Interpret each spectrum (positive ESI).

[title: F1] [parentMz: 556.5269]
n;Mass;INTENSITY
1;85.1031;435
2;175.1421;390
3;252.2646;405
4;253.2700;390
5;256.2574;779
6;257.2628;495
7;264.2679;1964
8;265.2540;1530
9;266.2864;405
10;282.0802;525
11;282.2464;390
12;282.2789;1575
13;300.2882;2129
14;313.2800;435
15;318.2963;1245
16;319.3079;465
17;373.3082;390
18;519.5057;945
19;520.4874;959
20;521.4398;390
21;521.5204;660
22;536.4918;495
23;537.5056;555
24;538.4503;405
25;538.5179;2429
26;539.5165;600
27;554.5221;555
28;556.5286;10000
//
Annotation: Peaks explained: 538.5179 C34H68NO3+, 300.2882 C18H38NO2+. Tentatively the lipid Cer 34:0;O3 (C34H69NO4, [M+H]+). RT 797 s.

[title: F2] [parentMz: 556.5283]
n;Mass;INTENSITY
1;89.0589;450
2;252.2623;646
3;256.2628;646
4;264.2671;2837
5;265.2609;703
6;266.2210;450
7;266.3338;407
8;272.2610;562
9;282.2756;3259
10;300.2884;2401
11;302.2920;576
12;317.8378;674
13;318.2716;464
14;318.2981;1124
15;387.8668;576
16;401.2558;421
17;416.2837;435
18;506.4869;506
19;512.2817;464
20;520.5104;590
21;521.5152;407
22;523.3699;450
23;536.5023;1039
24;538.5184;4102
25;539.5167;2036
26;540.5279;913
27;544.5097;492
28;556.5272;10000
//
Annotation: Losses from the precursor: H2O to 538.5184. Tentatively the lipid Cer 34:0;O3 (C34H69NO4, [M+H]+). Estimated probability 0.58. RT 798 s.

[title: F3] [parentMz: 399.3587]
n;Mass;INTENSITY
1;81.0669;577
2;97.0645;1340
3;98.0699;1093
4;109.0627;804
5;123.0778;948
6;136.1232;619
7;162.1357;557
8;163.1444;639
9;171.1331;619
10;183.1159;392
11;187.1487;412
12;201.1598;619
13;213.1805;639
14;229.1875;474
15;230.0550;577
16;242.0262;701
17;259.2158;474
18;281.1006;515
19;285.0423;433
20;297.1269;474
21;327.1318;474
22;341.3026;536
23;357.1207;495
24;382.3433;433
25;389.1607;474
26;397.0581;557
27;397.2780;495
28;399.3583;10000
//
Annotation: The ion is C28H47O+. This scan alone may not settle the call. RT 800 s.

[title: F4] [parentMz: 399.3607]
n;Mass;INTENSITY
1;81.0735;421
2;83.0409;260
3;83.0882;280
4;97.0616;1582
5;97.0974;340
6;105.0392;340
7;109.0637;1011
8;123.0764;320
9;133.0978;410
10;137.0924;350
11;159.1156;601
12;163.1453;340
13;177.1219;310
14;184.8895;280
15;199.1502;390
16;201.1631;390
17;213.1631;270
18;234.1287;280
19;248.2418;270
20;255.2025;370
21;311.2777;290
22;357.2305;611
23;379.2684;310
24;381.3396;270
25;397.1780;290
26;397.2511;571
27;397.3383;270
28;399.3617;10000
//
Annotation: The ion is C28H47O+. This scan alone may not settle the call. RT 801 s.

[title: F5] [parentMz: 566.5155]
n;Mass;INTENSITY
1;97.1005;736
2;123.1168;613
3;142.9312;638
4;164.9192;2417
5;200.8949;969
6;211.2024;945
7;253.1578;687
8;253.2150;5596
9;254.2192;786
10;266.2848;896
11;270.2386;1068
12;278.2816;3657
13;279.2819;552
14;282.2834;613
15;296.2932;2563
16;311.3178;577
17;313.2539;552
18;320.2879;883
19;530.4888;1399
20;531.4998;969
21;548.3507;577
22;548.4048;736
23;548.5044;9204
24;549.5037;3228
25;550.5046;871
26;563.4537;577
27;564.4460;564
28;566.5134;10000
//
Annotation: Losses from the precursor: H2O to 548.5044, 2 H2O to 530.4888. Ion formula probably C35H68NO4+. Estimated probability 0.79. RT 802 s.

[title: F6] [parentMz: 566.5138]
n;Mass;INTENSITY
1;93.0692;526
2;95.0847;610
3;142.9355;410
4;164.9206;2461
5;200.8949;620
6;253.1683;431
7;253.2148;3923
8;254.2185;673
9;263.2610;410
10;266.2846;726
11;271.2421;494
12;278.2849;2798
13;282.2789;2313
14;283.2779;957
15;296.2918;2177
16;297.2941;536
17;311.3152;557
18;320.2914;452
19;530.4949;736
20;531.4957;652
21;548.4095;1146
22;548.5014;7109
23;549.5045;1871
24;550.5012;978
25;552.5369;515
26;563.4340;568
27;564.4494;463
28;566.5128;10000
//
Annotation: Losses from the precursor: H2O to 548.5014. Assigned ions: 548.5014 C35H66NO3+, 296.2918 C19H38NO+, 282.2789 C18H36NO+, 253.2148 C16H29O2+, 95.0847 C7H11+, 93.0692 C7H9+. Tentatively the lipid Cer 35:2;O3 (C35H67NO4, [M+H]+). Estimated probability 0.58. RT 803 s.

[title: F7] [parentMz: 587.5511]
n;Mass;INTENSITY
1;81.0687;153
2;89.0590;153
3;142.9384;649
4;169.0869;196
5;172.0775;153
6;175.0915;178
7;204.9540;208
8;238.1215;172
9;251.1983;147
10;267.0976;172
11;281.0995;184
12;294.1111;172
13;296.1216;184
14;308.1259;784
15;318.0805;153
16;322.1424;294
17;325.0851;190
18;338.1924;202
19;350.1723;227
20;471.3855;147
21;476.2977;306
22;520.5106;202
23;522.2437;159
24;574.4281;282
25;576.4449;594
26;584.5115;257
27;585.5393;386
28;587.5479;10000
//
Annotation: The ion is C36H72N2NaO2+. This ion alone may not settle the call. RT 806 s.

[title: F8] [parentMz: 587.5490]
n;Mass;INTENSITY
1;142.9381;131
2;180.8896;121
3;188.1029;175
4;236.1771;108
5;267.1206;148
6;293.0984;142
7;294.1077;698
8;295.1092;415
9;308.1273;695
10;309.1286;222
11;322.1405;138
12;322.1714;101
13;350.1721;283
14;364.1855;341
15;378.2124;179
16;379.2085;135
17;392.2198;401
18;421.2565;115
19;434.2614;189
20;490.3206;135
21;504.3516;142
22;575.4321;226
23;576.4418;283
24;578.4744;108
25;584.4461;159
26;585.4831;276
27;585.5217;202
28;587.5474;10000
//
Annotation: The ion is C36H72N2NaO2+. This ion alone may not settle the call. RT 808 s.

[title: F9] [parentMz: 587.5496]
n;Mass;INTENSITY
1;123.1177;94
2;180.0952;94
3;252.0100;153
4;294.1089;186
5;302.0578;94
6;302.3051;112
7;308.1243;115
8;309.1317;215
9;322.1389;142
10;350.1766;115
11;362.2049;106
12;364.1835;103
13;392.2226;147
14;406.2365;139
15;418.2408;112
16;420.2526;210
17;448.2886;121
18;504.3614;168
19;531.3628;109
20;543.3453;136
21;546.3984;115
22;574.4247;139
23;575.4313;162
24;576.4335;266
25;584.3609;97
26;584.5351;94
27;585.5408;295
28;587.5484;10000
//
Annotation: The ion is C36H72N2NaO2+. This ion alone may not settle the call. RT 808 s.

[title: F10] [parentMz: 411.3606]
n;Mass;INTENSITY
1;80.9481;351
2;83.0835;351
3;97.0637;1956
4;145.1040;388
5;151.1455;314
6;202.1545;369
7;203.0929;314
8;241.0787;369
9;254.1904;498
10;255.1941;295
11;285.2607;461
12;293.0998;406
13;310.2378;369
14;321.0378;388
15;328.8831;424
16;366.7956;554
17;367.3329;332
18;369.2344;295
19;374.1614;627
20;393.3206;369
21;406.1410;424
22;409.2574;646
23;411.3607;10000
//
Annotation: Ion formula probably C29H47O+. This scan alone may not settle the call. RT 809 s.

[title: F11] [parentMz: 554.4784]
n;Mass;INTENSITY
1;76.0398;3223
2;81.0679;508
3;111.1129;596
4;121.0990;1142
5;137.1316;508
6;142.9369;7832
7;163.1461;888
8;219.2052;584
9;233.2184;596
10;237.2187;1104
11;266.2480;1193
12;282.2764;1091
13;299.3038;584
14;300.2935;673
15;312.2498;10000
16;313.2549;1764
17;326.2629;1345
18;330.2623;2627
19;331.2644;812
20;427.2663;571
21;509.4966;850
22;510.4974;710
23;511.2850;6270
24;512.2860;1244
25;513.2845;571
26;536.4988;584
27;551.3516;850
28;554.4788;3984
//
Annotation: [M+H]+ of C33H63NO5; a weak lead is CC(C)CCCCCCCCCCCC(=O)OC(CCCCCCCCCCC(C)C)CC(=O)NCC(=O)O or something close to it. Class: Carboxylic acids and derivatives. This scan alone may not settle the call. Estimated probability 0.52. RT 809 s.
Chance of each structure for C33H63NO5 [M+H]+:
- 0.09 CC(C)CCCCCCCCCCCC(=O)OC(CCCCCCCCCCC(C)C)CC(=O)NCC(=O)O
- 0.05 Topostin B-553, CCCCCCCCCCCCCC(CC(=O)NCC(=O)O)OC(=O)CCCCCCCCCCCC(C)C
- 0.86 none of these

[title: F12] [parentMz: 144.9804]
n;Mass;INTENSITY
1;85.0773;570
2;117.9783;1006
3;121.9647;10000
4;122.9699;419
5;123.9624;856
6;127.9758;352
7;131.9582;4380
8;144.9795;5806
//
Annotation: Likely inorganic or metal-containing ion. Estimated probability 0.80. RT 810 s.

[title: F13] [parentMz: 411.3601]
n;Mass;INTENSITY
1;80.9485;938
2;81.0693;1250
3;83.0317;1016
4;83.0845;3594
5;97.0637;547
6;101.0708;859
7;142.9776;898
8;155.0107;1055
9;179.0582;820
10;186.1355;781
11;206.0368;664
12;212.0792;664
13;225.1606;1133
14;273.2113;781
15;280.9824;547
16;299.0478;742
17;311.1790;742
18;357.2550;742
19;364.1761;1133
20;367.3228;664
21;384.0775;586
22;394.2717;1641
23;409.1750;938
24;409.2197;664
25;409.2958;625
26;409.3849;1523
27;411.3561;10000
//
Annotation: Ion formula probably C29H47O+. This scan alone may not settle the call. RT 810 s.

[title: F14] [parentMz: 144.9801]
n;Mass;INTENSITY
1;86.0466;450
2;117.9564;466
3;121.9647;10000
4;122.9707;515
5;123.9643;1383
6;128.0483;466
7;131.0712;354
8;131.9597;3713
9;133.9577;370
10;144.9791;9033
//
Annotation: Likely inorganic or metal-containing ion. Estimated probability 0.80. RT 811 s.

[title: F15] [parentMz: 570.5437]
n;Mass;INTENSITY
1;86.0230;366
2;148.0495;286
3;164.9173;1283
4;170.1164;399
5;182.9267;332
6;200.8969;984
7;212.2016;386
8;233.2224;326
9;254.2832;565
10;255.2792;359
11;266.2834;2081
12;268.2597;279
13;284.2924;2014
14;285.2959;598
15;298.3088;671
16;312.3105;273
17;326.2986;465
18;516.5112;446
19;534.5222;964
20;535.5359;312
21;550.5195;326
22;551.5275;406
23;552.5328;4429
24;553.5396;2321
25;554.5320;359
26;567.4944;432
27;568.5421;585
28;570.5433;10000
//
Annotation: Losses from the precursor: H2O to 552.5328, 2 H2O to 534.5222, 3 H2O to 516.5112. Fragment formulas: 552.5328 C35H70NO3+, 266.2834 C18H36N+. Probably Cer 35:0;O3, C35H71NO4, as [M+H]+. Estimated probability 0.75. RT 811 s.

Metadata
Organism: Mus musculus
Instrument: maXis
Preparation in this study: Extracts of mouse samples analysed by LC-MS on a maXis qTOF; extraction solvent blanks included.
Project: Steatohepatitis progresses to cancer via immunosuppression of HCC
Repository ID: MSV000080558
